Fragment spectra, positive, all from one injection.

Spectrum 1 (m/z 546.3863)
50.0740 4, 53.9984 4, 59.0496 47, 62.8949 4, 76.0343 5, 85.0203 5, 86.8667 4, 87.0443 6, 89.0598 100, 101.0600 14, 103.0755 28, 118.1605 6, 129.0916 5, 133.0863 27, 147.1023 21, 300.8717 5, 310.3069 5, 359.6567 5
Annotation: Best ion formula, uncertain: C25H56NO11+. Observed at 3.4 min.
Fragment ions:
  59.0496 C3H7O+
  87.0443 C4H7O2+
  89.0598 C4H9O2+
  101.0600 C5H9O2+
  103.0755 C5H11O2+
  129.0916 C7H13O2+
  133.0863 C6H13O3+
  147.1023 C7H15O3+
Structure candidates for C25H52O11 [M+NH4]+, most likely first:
  CCCCOCCOCCOCCOCCOCCOCCOCCOCCOCCOCCOC, p=24%
  none of these, p=76%

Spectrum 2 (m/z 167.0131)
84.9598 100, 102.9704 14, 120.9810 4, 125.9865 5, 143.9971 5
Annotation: Reads as inorganic or metal-containing ion. Observed at 3.4 min.

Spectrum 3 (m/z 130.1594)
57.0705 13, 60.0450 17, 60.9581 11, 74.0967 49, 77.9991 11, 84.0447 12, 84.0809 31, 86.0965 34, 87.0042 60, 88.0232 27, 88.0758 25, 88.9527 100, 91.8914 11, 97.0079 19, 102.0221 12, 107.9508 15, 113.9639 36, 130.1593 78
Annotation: Composition C8H20N+; not identified further. A better scan would help confirm this. Much of the strong signal is not assigned to this ion. Observed at 3.4 min.

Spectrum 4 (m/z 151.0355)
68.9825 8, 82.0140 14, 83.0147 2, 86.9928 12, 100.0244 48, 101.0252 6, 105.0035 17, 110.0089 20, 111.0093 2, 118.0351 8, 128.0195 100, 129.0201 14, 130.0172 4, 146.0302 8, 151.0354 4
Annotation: Reads as magnesium adduct ion (MgC5H7N2O2+). Observed at 3.4 min.

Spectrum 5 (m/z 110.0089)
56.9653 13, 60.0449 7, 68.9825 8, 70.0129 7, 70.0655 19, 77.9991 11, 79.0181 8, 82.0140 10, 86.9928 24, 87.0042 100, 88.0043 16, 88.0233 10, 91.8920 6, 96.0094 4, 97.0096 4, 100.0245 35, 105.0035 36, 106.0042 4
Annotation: Reads as magnesium adduct ion (MgC3H4NO2+). Observed at 3.4 min.

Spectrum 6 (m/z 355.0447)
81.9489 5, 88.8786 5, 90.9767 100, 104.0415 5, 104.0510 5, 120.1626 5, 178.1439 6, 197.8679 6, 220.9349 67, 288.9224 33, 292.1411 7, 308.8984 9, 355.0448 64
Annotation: Reads as inorganic or metal-containing ion. Observed at 3.4 min.

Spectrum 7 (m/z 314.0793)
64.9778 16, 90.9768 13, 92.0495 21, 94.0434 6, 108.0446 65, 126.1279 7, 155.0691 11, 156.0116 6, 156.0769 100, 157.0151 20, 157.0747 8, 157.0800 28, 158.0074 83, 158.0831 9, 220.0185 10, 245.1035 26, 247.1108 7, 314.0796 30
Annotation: Low-mass fragments fit 156.0769 C6H10N3O2+, 108.0446 C6H6NO+, 92.0495 C6H6N+. No formula scored well. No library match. Observed at 3.4 min.

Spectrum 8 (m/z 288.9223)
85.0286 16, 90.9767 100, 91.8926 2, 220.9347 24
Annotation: Reads as inorganic or metal-containing ion. Observed at 3.5 min.

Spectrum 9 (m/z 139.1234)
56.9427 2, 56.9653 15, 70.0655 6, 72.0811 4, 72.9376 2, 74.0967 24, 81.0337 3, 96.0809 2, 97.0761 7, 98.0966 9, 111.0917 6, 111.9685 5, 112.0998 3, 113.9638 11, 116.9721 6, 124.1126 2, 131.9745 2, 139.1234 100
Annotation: Best ion formula, uncertain: C8H15N2+. This spectrum alone may not be enough to confirm it. Observed at 3.5 min.
Fragment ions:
  70.0655 C4H8N+ (C4H7N lost)
  72.0811 C4H10N+ (C4H5N lost)
  74.0967 C4H12N+ (C4H3N lost)
  96.0809 C6H10N+ (C2H5N lost)
  97.0761 C5H9N2+ (C3H6 lost)
  98.0966 C6H12N+ (C2H3N lost)
  111.0917 C6H11N2+ (C2H4 lost)
  139.1234 C8H15N2+ precursor

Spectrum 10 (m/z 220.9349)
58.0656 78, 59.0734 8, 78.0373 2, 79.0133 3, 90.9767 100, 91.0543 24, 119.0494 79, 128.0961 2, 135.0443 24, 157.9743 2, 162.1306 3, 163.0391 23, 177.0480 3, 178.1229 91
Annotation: No formula scored well. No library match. Observed at 3.6 min.

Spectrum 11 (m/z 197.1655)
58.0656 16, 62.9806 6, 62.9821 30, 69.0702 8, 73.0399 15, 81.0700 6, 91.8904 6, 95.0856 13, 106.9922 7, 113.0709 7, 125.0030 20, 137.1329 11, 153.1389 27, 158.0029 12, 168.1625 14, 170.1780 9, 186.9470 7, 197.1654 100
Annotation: Best ion formula, uncertain: C11H21N2O+. A better scan would help confirm this. Observed at 3.6 min.

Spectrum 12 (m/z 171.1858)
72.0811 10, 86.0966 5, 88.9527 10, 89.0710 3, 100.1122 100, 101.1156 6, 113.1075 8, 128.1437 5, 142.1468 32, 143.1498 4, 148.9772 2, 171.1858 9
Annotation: Likely formula C10H22N2 ([M+H]+, ion C10H23N2+). Observed at 3.6 min.
Fragment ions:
  72.0811 C4H10N+ (C6H13N lost)
  86.0966 C5H12N+ (C5H11N lost)
  100.1122 C6H14N+ (C4H9N lost)
  113.1075 C6H13N2+ (C4H10 lost)
  128.1437 C8H18N+ (C2H5N lost)
  171.1858 C10H23N2+ precursor
Structure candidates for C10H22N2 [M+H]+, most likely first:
  N,N,N',N'-tetraethylethene-1,2-diamine, CCN(C=CN(CC)CC)CC, p=17%
  none of these, p=83%

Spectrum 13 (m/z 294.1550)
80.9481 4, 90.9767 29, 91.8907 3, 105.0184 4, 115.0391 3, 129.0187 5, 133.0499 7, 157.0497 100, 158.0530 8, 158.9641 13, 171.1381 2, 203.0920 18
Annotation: Likely Triethyl citrate, CCOC(=O)CC(O)(CC(=O)OCC)C(=O)OCC (C12H20O7, [M+NH4]+). Observed at 3.7 min.
Fragment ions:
  129.0187 C5H5O4+
  133.0499 C5H9O4+
  157.0497 C7H9O4+
  203.0920 C9H15O5+ (C3H9NO2 lost)
Structure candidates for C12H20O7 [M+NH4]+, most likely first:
  Triethyl citrate, CCOC(=O)CC(O)(CC(=O)OCC)C(=O)OCC, p=89%
  none of these, p=11%

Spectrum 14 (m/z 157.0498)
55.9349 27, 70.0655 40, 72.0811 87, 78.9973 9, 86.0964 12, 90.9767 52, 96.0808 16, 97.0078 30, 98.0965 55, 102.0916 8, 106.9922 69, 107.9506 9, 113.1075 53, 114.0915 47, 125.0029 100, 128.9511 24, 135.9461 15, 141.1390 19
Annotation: No formula scored well. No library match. Observed at 3.7 min.

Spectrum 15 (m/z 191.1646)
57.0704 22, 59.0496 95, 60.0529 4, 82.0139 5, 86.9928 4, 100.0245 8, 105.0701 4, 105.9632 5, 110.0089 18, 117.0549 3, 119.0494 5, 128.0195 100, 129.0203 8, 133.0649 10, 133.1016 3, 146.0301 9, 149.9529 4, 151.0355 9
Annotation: Likely formula C10H22O3 ([M+H]+, ion C10H23O3+). Much of the strong signal is not assigned to this ion. Observed at 3.7 min.

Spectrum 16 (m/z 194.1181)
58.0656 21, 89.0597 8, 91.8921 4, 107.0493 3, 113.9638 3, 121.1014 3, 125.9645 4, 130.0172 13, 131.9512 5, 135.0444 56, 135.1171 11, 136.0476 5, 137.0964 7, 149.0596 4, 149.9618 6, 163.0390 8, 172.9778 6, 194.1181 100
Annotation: Best ion formula, uncertain: C11H16NO2+. Observed at 3.7 min.
Fragment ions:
  58.0656 C3H8N+
  107.0493 C7H7O+ (C4H9NO lost)
  121.1014 C9H13+ (C2H3NO2 lost)
  135.0444 C8H7O2+ (C3H9N lost)
  135.1171 C10H15+ (CHNO2 lost)
  137.0964 C9H13O+ (C2H3NO lost)
  149.0596 C9H9O2+ (C2H7N lost)
  194.1181 C11H16NO2+ precursor
Structure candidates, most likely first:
  (3-carboxyphenyl)methyl-trimethylazanium, C[N+](C)(C)Cc1cccc(C(=O)O)c1 as [M]+, p=34%
  (4-carboxyphenyl)methyl-trimethylazanium, C[N+](C)(C)Cc1ccc(C(=O)O)cc1 as [M]+, p=12%
  1,3-Benzodioxolylbutanamine, CCC(N)Cc1ccc2c(c1)OCO2 as [M+H]+, p=5%
  none of these, p=49%

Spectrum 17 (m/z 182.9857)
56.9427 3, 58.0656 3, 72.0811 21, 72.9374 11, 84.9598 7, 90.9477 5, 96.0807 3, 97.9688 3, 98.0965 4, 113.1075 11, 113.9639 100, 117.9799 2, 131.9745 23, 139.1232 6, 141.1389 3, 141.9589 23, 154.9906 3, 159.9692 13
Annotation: Reads as inorganic or metal-containing ion. Observed at 3.7 min.

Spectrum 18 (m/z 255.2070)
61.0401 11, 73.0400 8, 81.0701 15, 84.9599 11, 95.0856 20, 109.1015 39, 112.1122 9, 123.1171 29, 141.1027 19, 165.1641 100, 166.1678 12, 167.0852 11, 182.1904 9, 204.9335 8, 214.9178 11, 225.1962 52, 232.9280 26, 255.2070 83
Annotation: Best ion formula, uncertain: C14H27N2O2+. Observed at 3.7 min.
Fragment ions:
  73.0400 C2H5N2O+
  81.0701 C6H9+
  95.0856 C7H11+
  109.1015 C8H13+
  112.1122 C7H14N+
  123.1171 C9H15+
  141.1027 C7H13N2O+
  165.1641 C12H21+ (C2H6N2O2 lost)
  182.1904 C12H24N+ (C2H3NO2 lost)
  225.1962 C13H25N2O+ (CH2O lost)
  255.2070 C14H27N2O2+ precursor

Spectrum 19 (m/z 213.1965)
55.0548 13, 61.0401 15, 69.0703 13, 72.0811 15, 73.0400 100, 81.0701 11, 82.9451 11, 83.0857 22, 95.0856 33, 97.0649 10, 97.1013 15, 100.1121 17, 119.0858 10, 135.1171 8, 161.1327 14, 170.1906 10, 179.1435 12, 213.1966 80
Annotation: Likely formula C12H24N2O ([M+H]+, ion C12H25N2O+). Observed at 3.7 min.
Fragment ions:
  55.0548 C4H7+
  69.0703 C5H9+
  72.0811 C4H10N+
  73.0400 C2H5N2O+
  81.0701 C6H9+
  83.0857 C6H11+
  95.0856 C7H11+
  97.0649 C6H9O+
  97.1013 C7H13+
  100.1121 C6H14N+
  135.1171 C10H15+ (C2H10N2O lost)
  170.1906 C11H24N+ (HNCO lost)
  213.1966 C12H25N2O+ precursor

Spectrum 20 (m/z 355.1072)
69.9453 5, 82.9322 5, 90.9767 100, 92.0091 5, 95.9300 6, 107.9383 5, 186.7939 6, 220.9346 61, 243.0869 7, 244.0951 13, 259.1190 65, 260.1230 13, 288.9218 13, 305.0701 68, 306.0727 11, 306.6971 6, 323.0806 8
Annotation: Composition C14H19N4O5S+; not identified further. A better scan would help confirm this. Much of the strong signal is not assigned to this ion. Observed at 3.8 min.

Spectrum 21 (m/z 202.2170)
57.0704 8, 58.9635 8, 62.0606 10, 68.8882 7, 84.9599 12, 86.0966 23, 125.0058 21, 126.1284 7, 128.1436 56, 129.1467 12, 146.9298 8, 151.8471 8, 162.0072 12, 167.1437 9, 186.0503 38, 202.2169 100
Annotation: Likely formula C12H27NO ([M+H]+, ion C12H28NO+). Observed at 3.8 min.

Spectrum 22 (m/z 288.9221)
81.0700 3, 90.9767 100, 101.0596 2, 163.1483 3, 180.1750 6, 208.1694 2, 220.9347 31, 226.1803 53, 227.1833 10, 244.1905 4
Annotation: Reads as inorganic or metal-containing ion. A better scan would help confirm this. Observed at 3.8 min.

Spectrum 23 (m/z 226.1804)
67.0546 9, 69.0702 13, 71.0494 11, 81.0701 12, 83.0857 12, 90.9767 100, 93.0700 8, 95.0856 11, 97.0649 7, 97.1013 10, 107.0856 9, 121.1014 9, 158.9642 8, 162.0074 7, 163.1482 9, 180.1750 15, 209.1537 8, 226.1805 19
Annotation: Best ion formula, uncertain: C13H24NO2+. Observed at 3.8 min.

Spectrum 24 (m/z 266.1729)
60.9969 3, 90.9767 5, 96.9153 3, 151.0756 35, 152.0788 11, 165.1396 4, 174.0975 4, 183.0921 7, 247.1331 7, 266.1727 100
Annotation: Composition C13H25NNaO3+; not identified further. This ion alone may not settle the call. Observed at 3.8 min.

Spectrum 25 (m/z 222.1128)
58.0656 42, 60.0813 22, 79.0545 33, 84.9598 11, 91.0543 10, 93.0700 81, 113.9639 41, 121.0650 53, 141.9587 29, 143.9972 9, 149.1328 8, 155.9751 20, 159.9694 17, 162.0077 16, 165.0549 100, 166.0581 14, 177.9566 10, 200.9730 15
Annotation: Likely formula C12H15NO3 ([M+H]+, ion C12H16NO3+). Observed at 3.8 min.
Fragment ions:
  58.0656 C3H8N+
  60.0813 C3H10N+
  79.0545 C6H7+
  91.0543 C7H7+
  93.0700 C7H9+
  121.0650 C8H9O+
  165.0549 C9H9O3+ (C3H7N lost)

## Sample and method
Source: Homo sapiens
Mass spectrometer: Q Exactive
Material: serum
Title: U19 T1000 Serum Untargeted Metabolomics
Tags: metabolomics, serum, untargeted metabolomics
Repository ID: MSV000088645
